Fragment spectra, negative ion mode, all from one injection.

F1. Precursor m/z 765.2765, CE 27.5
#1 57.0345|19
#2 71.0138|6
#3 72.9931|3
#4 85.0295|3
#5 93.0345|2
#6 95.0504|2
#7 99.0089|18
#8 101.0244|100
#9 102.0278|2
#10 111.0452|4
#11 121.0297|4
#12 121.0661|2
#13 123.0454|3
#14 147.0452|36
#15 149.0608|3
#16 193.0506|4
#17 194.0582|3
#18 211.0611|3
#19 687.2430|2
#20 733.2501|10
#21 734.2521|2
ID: Likely formula C40H46O15 ([M-H]-, ion C40H45O15-). Estimated probability 0.71.
Annotated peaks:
- 733.2501 = C39H41O14- loss of CH4O
- 193.0506 = C10H9O4-
- 147.0452 = C9H7O2-
- 101.0244 = C4H5O3-
- 99.0089 = C4H3O3-
- 71.0138 = C3H3O2-
- 57.0345 = C3H5O-

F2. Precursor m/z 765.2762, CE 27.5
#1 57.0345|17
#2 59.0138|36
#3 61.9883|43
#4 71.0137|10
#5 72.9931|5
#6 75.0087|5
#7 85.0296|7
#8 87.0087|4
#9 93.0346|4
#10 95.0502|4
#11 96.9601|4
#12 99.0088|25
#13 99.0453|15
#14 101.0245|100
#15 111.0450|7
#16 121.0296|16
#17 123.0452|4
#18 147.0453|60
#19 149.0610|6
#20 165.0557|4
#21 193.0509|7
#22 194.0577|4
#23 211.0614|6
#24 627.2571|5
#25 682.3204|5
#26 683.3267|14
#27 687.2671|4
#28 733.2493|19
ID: Tentative composition C40H45O15-. Estimated probability 0.79.
Annotated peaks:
- 211.0614 = C10H11O5-
- 193.0509 = C10H9O4-
- 149.0610 = C9H9O2-
- 147.0453 = C9H7O2-
- 121.0296 = C7H5O2-
- 111.0450 = C6H7O2-
- 101.0245 = C4H5O3-
- 99.0453 = C5H7O2-
- 99.0088 = C4H3O3-
- 85.0296 = C4H5O2-
- 75.0087 = C2H3O3-
- 72.9931 = C2HO3-
- 71.0137 = C3H3O2-
- 59.0138 = C2H3O2-
- 57.0345 = C3H5O-

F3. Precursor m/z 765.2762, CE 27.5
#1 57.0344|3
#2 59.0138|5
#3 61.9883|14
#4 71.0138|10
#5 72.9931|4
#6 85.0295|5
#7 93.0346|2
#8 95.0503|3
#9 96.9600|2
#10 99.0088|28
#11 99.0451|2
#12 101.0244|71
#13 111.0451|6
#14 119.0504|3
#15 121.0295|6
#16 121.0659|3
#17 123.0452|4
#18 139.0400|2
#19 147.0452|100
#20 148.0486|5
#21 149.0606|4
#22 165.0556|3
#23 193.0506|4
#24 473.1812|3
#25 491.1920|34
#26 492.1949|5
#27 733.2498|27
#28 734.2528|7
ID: Tentative composition C40H45O15-. Estimated probability 0.79.
Annotated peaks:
- 733.2498 = C39H41O14- loss of CH4O
- 491.1920 = C25H31O10-
- 193.0506 = C10H9O4-
- 147.0452 = C9H7O2-
- 123.0452 = C7H7O2-
- 121.0295 = C7H5O2-
- 111.0451 = C6H7O2-
- 101.0244 = C4H5O3-
- 99.0088 = C4H3O3-
- 85.0295 = C4H5O2-
- 71.0138 = C3H3O2-
- 59.0138 = C2H3O2-

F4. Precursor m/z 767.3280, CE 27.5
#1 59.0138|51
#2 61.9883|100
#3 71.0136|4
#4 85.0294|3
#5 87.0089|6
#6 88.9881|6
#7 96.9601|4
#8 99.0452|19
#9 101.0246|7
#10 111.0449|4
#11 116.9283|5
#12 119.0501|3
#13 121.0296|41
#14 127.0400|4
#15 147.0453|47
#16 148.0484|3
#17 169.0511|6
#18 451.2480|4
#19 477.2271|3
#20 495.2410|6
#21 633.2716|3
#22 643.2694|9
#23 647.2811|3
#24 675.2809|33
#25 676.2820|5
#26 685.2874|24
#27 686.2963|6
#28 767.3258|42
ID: Low-mass fragments fit 169.0511 C8H9O4-, 101.0246 C4H5O3-, 99.0452 C5H7O2-, 87.0089 C3H3O3-, 59.0138 C2H3O2-. No confident formula. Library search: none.

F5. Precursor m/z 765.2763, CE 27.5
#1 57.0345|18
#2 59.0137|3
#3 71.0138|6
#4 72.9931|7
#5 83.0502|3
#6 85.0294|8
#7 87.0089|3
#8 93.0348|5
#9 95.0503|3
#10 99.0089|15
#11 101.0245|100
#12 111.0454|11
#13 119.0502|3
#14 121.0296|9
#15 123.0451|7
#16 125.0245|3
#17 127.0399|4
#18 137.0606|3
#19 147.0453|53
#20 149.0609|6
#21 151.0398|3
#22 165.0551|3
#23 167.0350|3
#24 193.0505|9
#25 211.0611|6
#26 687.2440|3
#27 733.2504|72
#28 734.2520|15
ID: Likely formula C40H46O15 ([M-H]-, ion C40H45O15-). Estimated probability 0.71.
Annotated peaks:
- 733.2504 = C39H41O14- loss of CH4O
- 211.0611 = C10H11O5-
- 193.0505 = C10H9O4-
- 149.0609 = C9H9O2-
- 147.0453 = C9H7O2-
- 127.0399 = C6H7O3-
- 123.0451 = C7H7O2-
- 121.0296 = C7H5O2-
- 111.0454 = C6H7O2-
- 101.0245 = C4H5O3-
- 99.0089 = C4H3O3-
- 93.0348 = C6H5O-
- 85.0294 = C4H5O2-
- 72.9931 = C2HO3-
- 71.0138 = C3H3O2-
- 57.0345 = C3H5O-

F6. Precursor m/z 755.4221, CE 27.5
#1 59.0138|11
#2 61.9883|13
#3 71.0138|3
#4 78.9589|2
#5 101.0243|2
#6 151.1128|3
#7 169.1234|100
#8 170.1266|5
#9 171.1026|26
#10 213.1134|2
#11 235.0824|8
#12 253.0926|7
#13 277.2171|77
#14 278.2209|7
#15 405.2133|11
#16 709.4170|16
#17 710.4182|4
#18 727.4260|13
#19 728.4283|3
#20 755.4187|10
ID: Precursor loses CH2O2 to 709.4170. Low-mass fragments fit 59.0138 C2H3O2-. No confident formula. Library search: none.

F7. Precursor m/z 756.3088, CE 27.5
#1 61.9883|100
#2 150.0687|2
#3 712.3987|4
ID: Formula candidates: C35H50NO17- (69% of fragment height); C36H54NO12S2- (76% of fragment height). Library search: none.

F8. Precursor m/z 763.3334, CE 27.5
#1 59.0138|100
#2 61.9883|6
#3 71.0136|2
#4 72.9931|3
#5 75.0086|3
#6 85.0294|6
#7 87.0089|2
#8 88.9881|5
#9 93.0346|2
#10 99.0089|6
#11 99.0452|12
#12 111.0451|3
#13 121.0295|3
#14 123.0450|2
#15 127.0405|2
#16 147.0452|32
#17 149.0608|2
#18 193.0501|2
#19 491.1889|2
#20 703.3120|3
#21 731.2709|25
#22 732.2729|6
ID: Tentative composition C42H51O13-. Estimated probability 0.60.
Annotated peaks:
- 147.0452 = C9H7O2-
- 99.0452 = C5H7O2-
- 99.0089 = C4H3O3-
- 88.9881 = C2HO4-
- 85.0294 = C4H5O2-
- 59.0138 = C2H3O2-

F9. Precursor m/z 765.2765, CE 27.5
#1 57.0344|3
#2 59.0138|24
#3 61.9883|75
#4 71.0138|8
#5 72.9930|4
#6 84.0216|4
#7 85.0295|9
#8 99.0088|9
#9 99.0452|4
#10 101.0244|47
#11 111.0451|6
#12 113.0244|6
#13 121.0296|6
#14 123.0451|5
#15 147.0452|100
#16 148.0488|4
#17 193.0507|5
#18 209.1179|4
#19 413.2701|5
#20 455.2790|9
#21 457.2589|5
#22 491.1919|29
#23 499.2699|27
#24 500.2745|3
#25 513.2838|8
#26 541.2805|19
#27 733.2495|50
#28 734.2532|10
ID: Tentative composition C40H45O15-. Estimated probability 0.65.
Annotated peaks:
- 499.2699 = C29H39O7-
- 413.2701 = C26H37O4-
- 193.0507 = C10H9O4-
- 147.0452 = C9H7O2-
- 123.0451 = C7H7O2-
- 121.0296 = C7H5O2-
- 113.0244 = C5H5O3-
- 111.0451 = C6H7O2-
- 101.0244 = C4H5O3-
- 99.0452 = C5H7O2-
- 99.0088 = C4H3O3-
- 85.0295 = C4H5O2-
- 72.9930 = C2HO3-
- 71.0138 = C3H3O2-
- 59.0138 = C2H3O2-

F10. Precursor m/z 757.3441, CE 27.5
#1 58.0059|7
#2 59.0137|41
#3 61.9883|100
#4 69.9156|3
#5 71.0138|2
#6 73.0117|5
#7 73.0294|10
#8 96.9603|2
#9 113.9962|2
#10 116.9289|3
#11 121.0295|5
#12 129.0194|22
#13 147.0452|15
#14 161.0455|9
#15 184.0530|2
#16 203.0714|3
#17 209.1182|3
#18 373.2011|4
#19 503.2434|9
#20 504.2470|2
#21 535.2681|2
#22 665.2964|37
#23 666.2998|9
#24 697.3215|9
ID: Low-mass fragments fit 73.0294 C3H5O2-, 59.0137 C2H3O2-. No confident formula. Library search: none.

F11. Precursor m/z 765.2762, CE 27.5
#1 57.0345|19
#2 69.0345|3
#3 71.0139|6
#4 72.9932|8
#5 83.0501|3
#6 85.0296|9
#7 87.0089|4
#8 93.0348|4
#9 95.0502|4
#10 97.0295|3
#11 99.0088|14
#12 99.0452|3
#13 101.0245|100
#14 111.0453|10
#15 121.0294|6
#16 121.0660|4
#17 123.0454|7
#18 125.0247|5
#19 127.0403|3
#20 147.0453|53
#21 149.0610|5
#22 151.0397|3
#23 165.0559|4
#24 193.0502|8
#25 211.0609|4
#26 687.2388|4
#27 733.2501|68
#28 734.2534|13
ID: Likely formula C40H46O15 ([M-H]-, ion C40H45O15-). Estimated probability 0.71.
Annotated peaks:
- 733.2501 = C39H41O14- loss of CH4O
- 193.0502 = C10H9O4-
- 165.0559 = C9H9O3-
- 149.0610 = C9H9O2-
- 147.0453 = C9H7O2-
- 125.0247 = C6H5O3-
- 123.0454 = C7H7O2-
- 121.0660 = C8H9O-
- 121.0294 = C7H5O2-
- 111.0453 = C6H7O2-
- 101.0245 = C4H5O3-
- 99.0088 = C4H3O3-
- 93.0348 = C6H5O-
- 87.0089 = C3H3O3-
- 85.0296 = C4H5O2-
- 72.9932 = C2HO3-
- 71.0139 = C3H3O2-
- 57.0345 = C3H5O-

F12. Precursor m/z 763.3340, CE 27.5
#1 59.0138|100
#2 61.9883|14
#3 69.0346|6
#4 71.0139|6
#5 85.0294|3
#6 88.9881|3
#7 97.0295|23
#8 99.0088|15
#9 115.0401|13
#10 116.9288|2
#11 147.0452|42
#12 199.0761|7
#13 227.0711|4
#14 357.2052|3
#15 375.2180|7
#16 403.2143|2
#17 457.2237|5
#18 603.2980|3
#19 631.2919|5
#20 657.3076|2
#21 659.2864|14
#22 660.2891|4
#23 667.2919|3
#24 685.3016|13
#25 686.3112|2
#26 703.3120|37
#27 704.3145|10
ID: Low-mass fragments fit 115.0401 C5H7O3-, 99.0088 C4H3O3-, 97.0295 C5H5O2-, 71.0139 C3H3O2-, 69.0346 C4H5O-, 59.0138 C2H3O2-. No confident formula. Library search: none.

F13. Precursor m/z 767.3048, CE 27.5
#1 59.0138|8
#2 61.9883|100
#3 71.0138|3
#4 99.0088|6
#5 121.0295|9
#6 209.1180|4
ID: Tentative composition C39H47N2O14-. Estimated probability 0.51.
Annotated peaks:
- 121.0295 = C7H5O2-
- 99.0088 = C4H3O3-
- 59.0138 = C2H3O2-

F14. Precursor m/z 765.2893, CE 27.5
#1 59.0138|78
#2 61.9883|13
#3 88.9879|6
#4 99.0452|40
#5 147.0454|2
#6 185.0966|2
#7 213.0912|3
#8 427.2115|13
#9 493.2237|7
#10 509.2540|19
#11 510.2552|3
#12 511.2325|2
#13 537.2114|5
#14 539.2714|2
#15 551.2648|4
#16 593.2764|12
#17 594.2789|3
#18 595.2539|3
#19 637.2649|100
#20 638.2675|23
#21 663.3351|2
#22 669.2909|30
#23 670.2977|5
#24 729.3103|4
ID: Low-mass fragments fit 99.0452 C5H7O2-, 59.0138 C2H3O2-. No confident formula. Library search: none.

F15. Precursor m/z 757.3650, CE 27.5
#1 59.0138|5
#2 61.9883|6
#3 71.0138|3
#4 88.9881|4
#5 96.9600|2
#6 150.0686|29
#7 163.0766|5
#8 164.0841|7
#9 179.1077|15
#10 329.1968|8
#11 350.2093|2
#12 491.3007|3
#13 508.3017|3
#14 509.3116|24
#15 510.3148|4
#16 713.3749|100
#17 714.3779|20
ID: Tentative composition C37H57O16-. Estimated probability 0.63.
Annotated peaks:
- 713.3749 = C36H57O14- loss of CO2
- 329.1968 = C17H29O6-
- 179.1077 = C11H15O2-
- 163.0766 = C10H11O2-
- 150.0686 = C9H10O2-•
- 59.0138 = C2H3O2-

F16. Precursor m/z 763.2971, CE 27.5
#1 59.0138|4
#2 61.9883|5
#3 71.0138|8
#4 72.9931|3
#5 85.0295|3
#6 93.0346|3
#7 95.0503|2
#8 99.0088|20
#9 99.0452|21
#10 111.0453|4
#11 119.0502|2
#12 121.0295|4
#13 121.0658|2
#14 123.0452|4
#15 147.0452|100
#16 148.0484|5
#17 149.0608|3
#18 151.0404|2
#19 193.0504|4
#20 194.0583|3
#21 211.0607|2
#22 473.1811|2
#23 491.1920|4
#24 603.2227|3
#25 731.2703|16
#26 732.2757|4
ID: Likely formula C41H48O14 ([M-H]-, ion C41H47O14-). Estimated probability 0.81.
Annotated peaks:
- 193.0504 = C10H9O4-
- 147.0452 = C9H7O2-
- 121.0295 = C7H5O2-
- 111.0453 = C6H7O2-
- 99.0452 = C5H7O2-
- 99.0088 = C4H3O3-
- 71.0138 = C3H3O2-

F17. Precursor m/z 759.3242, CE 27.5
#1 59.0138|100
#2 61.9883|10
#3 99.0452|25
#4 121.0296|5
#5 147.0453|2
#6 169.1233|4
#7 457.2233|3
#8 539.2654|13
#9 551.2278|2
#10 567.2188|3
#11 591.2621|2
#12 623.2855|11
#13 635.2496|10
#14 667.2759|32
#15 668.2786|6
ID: Low-mass fragments fit 99.0452 C5H7O2-, 59.0138 C2H3O2-. No confident formula. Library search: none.

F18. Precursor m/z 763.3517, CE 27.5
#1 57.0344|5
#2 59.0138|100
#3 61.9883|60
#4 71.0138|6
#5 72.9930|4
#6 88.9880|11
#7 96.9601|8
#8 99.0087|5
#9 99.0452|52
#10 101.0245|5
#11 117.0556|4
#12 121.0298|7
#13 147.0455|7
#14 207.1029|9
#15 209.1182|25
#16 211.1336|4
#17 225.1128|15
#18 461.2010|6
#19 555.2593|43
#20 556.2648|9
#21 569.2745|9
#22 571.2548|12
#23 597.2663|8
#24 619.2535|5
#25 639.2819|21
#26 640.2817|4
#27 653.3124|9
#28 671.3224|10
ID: Low-mass fragments fit 99.0452 C5H7O2-, 71.0138 C3H3O2-, 59.0138 C2H3O2-, 57.0344 C3H5O-. No confident formula. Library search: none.

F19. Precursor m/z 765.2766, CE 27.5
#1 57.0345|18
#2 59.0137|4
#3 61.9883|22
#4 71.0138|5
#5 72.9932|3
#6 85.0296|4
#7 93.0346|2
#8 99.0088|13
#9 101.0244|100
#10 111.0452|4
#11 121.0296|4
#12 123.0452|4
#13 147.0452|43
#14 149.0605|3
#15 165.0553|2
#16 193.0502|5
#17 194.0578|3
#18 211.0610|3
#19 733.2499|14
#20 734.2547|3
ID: Tentative composition C40H45O15-. Estimated probability 0.79.
Annotated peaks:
- 733.2499 = C39H41O14- loss of CH4O
- 193.0502 = C10H9O4-
- 147.0452 = C9H7O2-
- 121.0296 = C7H5O2-
- 111.0452 = C6H7O2-
- 101.0244 = C4H5O3-
- 99.0088 = C4H3O3-
- 71.0138 = C3H3O2-
- 57.0345 = C3H5O-

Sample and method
Study organism: Melia azedarach
MS platform: Q Exactive
Project: Reference metabolome of Melia azedarach, several tissues, redundant spectra removed
